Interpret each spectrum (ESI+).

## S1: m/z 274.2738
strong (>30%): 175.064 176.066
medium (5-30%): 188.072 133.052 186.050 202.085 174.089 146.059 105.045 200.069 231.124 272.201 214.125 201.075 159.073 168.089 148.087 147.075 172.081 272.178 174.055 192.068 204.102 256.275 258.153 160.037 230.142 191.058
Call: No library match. No formula scored well. It comes off at 708 s.

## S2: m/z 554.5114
strong (>30%): 264.268 [C18H34N+] 265.273
medium (5-30%): 252.269 [C17H34N+] 253.268 282.280 [C18H36NO+] 551.629 552.632 267.231 [C17H31O2+] 236.126 517.564 455.389 512.524 550.632 552.373 254.252 551.350 313.179 552.545 177.111 190.018 270.271 145.090 471.168 551.705 476.334 109.107 266.270 314.213
Call: Likely the lipid Cer 34:1;O3 (C34H67NO4, [M+H]+). It comes off at 711 s.

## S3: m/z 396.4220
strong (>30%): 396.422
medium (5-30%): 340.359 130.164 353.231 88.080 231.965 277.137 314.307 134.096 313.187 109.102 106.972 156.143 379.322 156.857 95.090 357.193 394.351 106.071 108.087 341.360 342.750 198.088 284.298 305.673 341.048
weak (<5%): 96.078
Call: Tentative composition C26H54NO+. A better scan would help confirm this. Much of the strong signal is not assigned to this ion. It comes off at 723 s.

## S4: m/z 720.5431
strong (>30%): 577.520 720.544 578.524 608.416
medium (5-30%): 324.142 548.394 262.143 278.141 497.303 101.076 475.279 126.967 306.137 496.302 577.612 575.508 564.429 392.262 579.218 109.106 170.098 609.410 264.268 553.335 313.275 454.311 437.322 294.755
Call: Tentative composition C39H77NO8P+. The selected precursor is its M+2 isotope peak. It comes off at 725 s.

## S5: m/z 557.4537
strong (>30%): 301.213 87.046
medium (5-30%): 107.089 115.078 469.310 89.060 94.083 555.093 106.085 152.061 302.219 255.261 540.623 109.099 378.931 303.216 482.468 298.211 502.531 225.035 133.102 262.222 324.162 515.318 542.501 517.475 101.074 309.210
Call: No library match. No formula scored well. Fragments with one fitting formula: 133.102 C10H13+, 106.085 C4H12NO2+, 89.060 C4H9O2+. Commonly read as 89.060 (polyethylene glycol unit), though other structures fit. It comes off at 757 s.

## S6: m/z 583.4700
strong (>30%): 301.214 [C20H29O2+]
medium (5-30%): 302.214 583.473 [C38H63O4+ (precursor)] 476.006 226.951 301.259 107.082 222.232 283.275 302.265 303.220 310.904 301.747 337.831 513.972 427.372 507.292 252.269 581.297 581.476 250.248 265.274 568.578 369.353 [C27H45+] 282.272 580.537 312.185 514.869
Call: Tentative composition C38H63O4+. A better scan would help confirm this. It comes off at 758 s.

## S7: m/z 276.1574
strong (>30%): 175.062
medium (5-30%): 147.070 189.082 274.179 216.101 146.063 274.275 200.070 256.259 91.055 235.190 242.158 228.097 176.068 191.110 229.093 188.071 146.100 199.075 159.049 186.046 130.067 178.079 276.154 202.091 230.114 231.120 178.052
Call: Ion formula C16H22NO3+; adduct and structure open. A better scan would help confirm this. Much of the strong signal is not assigned to this ion. It comes off at 762 s.

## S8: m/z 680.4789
strong (>30%): 607.392 [C38H56O4P+ (C4H11N lost)] 495.264 [C30H40O4P+] 663.449 [C42H64O4P+ (NH3 lost)] 551.325 [C34H48O4P+] 496.264 677.400 608.397 552.331
medium (5-30%): 664.443 439.199 678.410 665.469 551.505 87.045 495.330 678.489 203.141 400.289 607.246 551.197 553.331 649.476 612.012 440.197 [C25H31NO4P+] 300.284 554.343 [C33H49NO4P+] 255.124 511.356
Call: Tentative composition C42H67NO4P+. Class: Organic phosphoric acids and derivatives. It comes off at 768 s.

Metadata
Species named by the depositors: Homo sapiens
Mass spectrometer: maXis
Preparation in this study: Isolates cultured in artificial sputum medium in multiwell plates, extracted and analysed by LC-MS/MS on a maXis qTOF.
Material: culture
Medium: artificial sputum medium
Study: CF Strains ASM Media
Keywords: Cystic Fibrosis, isolates, pathogen
